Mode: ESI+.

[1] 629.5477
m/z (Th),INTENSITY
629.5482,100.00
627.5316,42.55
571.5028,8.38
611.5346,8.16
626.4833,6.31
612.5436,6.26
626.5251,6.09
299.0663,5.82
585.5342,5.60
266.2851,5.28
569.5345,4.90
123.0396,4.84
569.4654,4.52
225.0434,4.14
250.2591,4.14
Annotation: Tentative formulas, best first: C36H73N2O6+ 0.75. Top candidate: [M+H]+ of C36H72N2O6. Under C36H73N2O6+: fragment formulas: 611.5346 C36H71N2O5+, 571.5028 C33H67N2O5+, 266.2851 C18H36N+, 123.0396 C2H7N2O4+. Neutral losses: H2O to 611.5346. Observed at 627 s.

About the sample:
Source: Homo sapiens
Acquired on: maXis
Time: time point 2
Extract: methanol
Material: saliva
Method: Vials
Treatment: after tooth brushing
Data set: SEED - Saliva Metabolomics
Repository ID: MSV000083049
